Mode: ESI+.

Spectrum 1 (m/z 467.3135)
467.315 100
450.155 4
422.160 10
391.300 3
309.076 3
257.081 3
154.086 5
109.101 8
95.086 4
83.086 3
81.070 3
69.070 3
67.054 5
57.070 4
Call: Best ion formula, uncertain: C28H44NaO4+. Estimated probability 0.56. RT 445 s.
Fragment ions: 57.070 C4H9+ | 67.054 C5H7+ | 69.070 C5H9+ | 81.070 C6H9+ | 83.086 C6H11+ | 95.086 C7H11+ | 109.101 C8H13+ | 391.300 C28H39O+ (loss of H5NaO3) | 467.315 C28H44NaO4+ (precursor)

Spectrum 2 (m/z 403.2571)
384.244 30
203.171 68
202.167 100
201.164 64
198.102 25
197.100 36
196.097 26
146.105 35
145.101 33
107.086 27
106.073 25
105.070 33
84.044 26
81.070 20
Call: Small ions: 145.101 C11H13+, 107.086 C8H11+, 105.070 C8H9+, 84.044 C4H6NO+, 81.070 C6H9+. RT 437 s.

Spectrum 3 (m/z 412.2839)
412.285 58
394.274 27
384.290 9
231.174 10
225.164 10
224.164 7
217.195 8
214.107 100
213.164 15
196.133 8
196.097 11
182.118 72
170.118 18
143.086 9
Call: Composition C26H38NO3+; not identified further. Likely class: Prenol lipids. Estimated probability 0.99. RT 436 s.
Fragment ions: 143.086 C11H11+ | 170.118 C9H16NO2+ | 182.118 C10H16NO2+ | 196.097 C10H14NO3+ | 196.133 C11H18NO2+ | 213.164 C16H21+ | 217.195 C16H25+ | 224.164 C13H22NO2+ | 225.164 C17H21+ | 231.174 C16H23O+ | 384.290 C25H38NO2+ (loss of CO) | 394.274 C26H36NO2+ (loss of H2O) | 412.285 C26H38NO3+ (precursor)

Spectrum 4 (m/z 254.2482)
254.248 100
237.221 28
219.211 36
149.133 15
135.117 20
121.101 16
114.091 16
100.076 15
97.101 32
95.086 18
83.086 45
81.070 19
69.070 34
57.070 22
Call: C16H32NO+; most likely C16H31NO as [M+H]+. No structure assigned. Likely class: Fatty Acyls. Estimated probability 0.75. RT 432 s.
Fragment ions: 57.070 C4H9+ | 69.070 C5H9+ | 81.070 C6H9+ | 83.086 C6H11+ | 95.086 C7H11+ | 97.101 C7H13+ | 100.076 C5H10NO+ | 114.091 C6H12NO+ | 121.101 C9H13+ | 135.117 C10H15+ | 219.211 C16H27+ (loss of H2O + NH3) | 237.221 C16H29O+ (loss of NH3) | 254.248 C16H32NO+ (precursor)

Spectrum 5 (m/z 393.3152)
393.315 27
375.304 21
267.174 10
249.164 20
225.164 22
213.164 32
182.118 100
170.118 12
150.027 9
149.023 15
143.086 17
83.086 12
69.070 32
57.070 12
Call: Composition C28H41O+; not identified further. A better scan would help confirm this. Estimated probability 0.95. RT 452 s.
Fragment ions: 57.070 C4H9+ | 69.070 C5H9+ | 83.086 C6H11+ | 143.086 C11H11+ | 213.164 C16H21+ | 225.164 C17H21+ | 249.164 C19H21+ | 267.174 C19H23O+ | 375.304 C28H39+ (loss of H2O) | 393.315 C28H41O+ (precursor)

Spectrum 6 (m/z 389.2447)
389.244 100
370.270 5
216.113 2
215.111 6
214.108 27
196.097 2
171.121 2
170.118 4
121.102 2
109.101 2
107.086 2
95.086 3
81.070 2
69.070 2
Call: Composition C25H34NaO2+; not identified further. This ion alone may not settle the call. RT 451 s.

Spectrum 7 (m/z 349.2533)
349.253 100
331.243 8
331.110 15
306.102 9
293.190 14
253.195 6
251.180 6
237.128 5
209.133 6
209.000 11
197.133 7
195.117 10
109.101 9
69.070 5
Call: Best ion formula, uncertain: C25H33O+. Estimated probability 0.81. RT 430 s.
Fragment ions: 69.070 C5H9+ | 109.101 C8H13+ | 195.117 C15H15+ | 197.133 C15H17+ | 209.133 C16H17+ | 237.128 C17H17O+ | 251.180 C19H23+ (loss of C6H10O) | 253.195 C19H25+ (loss of C6H8O) | 293.190 C21H25O+ (loss of C4H8) | 331.243 C25H31+ (loss of H2O) | 349.253 C25H33O+ (precursor)

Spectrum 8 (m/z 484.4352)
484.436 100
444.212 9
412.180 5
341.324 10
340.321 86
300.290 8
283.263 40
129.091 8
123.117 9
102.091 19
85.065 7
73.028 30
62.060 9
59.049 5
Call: Best ion formula, uncertain: C29H58NO4+. Estimated probability 0.88. RT 439 s.
Fragment ions: 59.049 C3H7O+ | 62.060 C2H8NO+ | 73.028 C3H5O2+ | 85.065 C5H9O+ | 102.091 C5H12NO+ | 123.117 C9H15+ | 129.091 C7H13O2+ | 283.263 C18H35O2+ | 300.290 C18H38NO2+ | 340.321 C21H42NO2+ | 484.436 C29H58NO4+ (precursor)

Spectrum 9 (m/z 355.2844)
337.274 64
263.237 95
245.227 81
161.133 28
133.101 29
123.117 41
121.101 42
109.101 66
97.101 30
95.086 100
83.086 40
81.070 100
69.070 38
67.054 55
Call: C21H39O4+; most likely C21H38O4 as [M+H]+. No structure assigned. Estimated probability 0.97. RT 450 s.
Fragment ions: 67.054 C5H7+ | 69.070 C5H9+ | 81.070 C6H9+ | 83.086 C6H11+ | 95.086 C7H11+ | 97.101 C7H13+ | 109.101 C8H13+ | 121.101 C9H13+ | 123.117 C9H15+ | 133.101 C10H13+ | 161.133 C12H17+ | 245.227 C18H29+ | 263.237 C18H31O+ (loss of C3H8O3) | 337.274 C21H37O3+ (loss of H2O)

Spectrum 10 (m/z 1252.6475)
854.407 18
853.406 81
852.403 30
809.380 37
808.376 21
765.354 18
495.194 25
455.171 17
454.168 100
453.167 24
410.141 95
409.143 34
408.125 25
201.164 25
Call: Unknown. RT 439 s.

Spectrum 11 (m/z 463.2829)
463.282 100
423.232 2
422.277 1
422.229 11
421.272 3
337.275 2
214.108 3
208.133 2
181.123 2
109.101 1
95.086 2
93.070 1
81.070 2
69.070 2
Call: Best ion formula, uncertain: C28H40NaO4+. This ion alone may not settle the call. RT 445 s.

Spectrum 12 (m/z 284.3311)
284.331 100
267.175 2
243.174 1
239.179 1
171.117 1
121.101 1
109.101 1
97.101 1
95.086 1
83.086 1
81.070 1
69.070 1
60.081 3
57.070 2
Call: Composition C19H42N+; not identified further. RT 432 s.

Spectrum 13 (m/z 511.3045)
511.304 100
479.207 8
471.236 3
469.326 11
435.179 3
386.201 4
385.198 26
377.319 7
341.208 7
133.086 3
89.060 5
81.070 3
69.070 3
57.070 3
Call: C29H44NaO6+; most likely C29H44O6 as [M+Na]+. No structure assigned. A better scan would help confirm this. Estimated probability 0.80. RT 439 s.
Possible structures for C29H44O6 [M+Na]+ (probability): CC(C)C1=CC(=O)OC1C(O)C(C)C1CCC2C3CC(=O)C4CC(O)C(O)CC4(C)C3CCC12C (0.25) | not listed (0.75)
Fragment ions: 57.070 C4H9+ | 69.070 C5H9+ | 81.070 C6H9+ | 341.208 C20H30NaO3+ | 385.198 C21H30NaO5+ | 511.304 C29H44NaO6+ (precursor)

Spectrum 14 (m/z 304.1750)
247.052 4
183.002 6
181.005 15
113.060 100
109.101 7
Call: Best ion formula, uncertain: C14H26NO6+. Likely class: Carboxylic acids and derivatives. Estimated probability 0.89. RT 431 s.
Fragment ions: 109.101 C8H13+ | 113.060 C6H9O2+

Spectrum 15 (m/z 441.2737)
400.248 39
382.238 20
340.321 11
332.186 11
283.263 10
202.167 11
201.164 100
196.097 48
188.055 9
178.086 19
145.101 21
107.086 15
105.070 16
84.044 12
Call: Best ion formula, uncertain: C26H37N2O4+. This ion alone may not settle the call. Estimated probability 0.64. RT 436 s.
Fragment ions: 84.044 C4H6NO+ | 105.070 C8H9+ | 107.086 C8H11+ | 145.101 C11H13+ | 178.086 C10H12NO2+ | 196.097 C10H14NO3+ | 201.164 C15H21+ | 332.186 C19H26NO4+ | 382.238 C24H32NO3+ (loss of C2H5NO) | 400.248 C24H34NO4+ (loss of C2H3N)

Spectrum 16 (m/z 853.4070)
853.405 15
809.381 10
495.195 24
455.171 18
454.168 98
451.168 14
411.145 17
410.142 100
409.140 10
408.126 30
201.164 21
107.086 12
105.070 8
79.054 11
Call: Small ions: 107.086 C8H11+, 105.070 C8H9+, 79.054 C6H7+. RT 437 s.

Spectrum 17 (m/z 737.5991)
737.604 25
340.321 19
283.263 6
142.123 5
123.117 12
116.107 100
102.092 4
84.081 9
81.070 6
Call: Small ions: 123.117 C9H15+, 116.107 C6H14NO+, 84.081 C5H10N+, 81.070 C6H9+. RT 443 s.

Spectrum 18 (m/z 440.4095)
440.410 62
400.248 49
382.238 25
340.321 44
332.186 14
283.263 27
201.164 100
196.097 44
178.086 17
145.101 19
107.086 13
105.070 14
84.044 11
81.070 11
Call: Best ion formula, uncertain: C27H54NO3+. Estimated probability 0.56. RT 450 s.
Possible structures for C27H53NO3 [M+H]+ (probability): CCCCCCCCCCCCCCCC(=O)OCCN1C(C)(C)CC(O)CC1(C)C (in silico) (0.14) | not listed (0.86)
Fragment ions: 81.070 C6H9+ | 84.044 C4H6NO+ | 105.070 C8H9+ | 107.086 C8H11+ | 145.101 C11H13+ | 201.164 C15H21+ | 283.263 C18H35O2+ | 340.321 C21H42NO2+ | 440.410 C27H54NO3+ (precursor)

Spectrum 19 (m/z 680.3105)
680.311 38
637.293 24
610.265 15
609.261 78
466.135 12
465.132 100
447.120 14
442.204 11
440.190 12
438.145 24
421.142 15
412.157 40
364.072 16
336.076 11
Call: No annotation. RT 451 s.

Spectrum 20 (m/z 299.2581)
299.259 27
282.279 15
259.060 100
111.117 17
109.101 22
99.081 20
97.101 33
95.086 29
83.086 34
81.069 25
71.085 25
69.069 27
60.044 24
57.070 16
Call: Composition C18H35O3+; not identified further. Estimated probability 1.00. RT 433 s.
Fragment ions: 57.070 C4H9+ | 69.069 C5H9+ | 71.085 C5H11+ | 81.069 C6H9+ | 83.086 C6H11+ | 95.086 C7H11+ | 97.101 C7H13+ | 99.081 C6H11O+ | 109.101 C8H13+ | 111.117 C8H15+ | 299.259 C18H35O3+ (precursor)

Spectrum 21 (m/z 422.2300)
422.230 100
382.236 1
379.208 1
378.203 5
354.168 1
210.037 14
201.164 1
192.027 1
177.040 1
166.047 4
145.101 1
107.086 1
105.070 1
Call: Best ion formula, uncertain: C24H33NNaO4+. RT 437 s.

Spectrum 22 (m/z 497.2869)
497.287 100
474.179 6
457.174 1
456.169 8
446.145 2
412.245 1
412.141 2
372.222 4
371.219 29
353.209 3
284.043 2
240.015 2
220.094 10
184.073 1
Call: C28H42NaO6+; most likely C28H42O6 as [M+Na]+. No structure assigned. Estimated probability 0.72. RT 434 s.
Fragment ions: 353.209 C21H30NaO3+ | 371.219 C21H32NaO4+ | 497.287 C28H42NaO6+ (precursor)

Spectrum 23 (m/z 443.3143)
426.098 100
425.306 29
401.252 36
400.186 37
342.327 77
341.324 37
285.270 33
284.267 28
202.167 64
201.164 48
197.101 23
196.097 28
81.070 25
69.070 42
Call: Best ion formula, uncertain: C28H43O4+. A better scan would help confirm this. RT 446 s.

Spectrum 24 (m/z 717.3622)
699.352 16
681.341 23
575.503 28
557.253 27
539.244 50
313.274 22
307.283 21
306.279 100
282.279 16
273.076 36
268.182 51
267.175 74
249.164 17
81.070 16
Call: Precursor loses H2O to 699.352, 2 H2O to 681.341. Small ions: 81.070 C6H9+. Candidate ion formulas, none certain: C34H57N2O12S+ (score 0.13, explains 87%). RT 449 s.

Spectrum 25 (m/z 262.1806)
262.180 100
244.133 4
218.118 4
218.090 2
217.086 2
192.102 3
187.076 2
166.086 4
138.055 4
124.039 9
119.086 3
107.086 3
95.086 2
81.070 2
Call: Best ion formula, uncertain: C16H24NO2+. Estimated probability 0.60. RT 436 s.
Fragment ions: 81.070 C6H9+ | 95.086 C7H11+ | 107.086 C8H11+ | 119.086 C9H11+ | 124.039 C6H6NO2+ | 138.055 C7H8NO2+ | 166.086 C9H12NO2+ (loss of C7H12) | 192.102 C11H14NO2+ (loss of C5H10) | 218.118 C13H16NO2+ (loss of C3H8) | 262.180 C16H24NO2+ (precursor)

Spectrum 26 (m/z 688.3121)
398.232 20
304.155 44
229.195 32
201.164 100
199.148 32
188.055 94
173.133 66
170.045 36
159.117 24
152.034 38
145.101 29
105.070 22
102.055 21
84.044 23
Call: Candidate ion formulas, none certain: C39H46NO10+ (score 0.53, explains 100%). Assuming C39H46NO10+: main product ions: 398.232 C24H32NO4+, 304.155 C17H22NO4+, 229.195 C17H25+, 201.164 C15H21+, 199.148 C15H19+, 188.055 C7H10NO5+, 173.133 C13H17+, 170.045 C7H8NO4+, 159.117 C12H15+, 152.034 C7H6NO3+, 145.101 C11H13+, 105.070 C8H9+, 102.055 C4H8NO2+, 84.044 C4H6NO+. RT 435 s.

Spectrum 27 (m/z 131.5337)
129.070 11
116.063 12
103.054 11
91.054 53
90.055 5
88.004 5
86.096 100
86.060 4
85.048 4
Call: Unassigned. RT 441 s.

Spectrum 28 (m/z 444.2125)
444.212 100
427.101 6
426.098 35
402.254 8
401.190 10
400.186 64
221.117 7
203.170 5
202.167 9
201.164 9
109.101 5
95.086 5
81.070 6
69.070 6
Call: Small ions: 109.101 C8H13+, 95.086 C7H11+, 81.070 C6H9+, 69.070 C5H9+. RT 437 s.

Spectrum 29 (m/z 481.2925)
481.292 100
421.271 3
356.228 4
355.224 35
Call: Best ion formula, uncertain: C28H42NaO5+. Estimated probability 0.51. RT 437 s.
Fragment ions: 355.224 C21H32NaO3+ | 421.271 C26H38NaO3+ (loss of C2H4O2) | 481.292 C28H42NaO5+ (precursor)

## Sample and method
Organism or sample type: Alternaria
Mass spectrometer: Q Exactive
Study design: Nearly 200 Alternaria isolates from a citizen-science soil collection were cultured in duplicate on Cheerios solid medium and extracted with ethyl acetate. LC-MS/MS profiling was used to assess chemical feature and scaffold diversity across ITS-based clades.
Run details: time: 3 weeks; extract: ethyl acetate; material: fungal culture extract; method: C18 reverse phase, positive ESI, Q Exactive
Dataset: Chemical and Genetic Fungal Diversity
Accession: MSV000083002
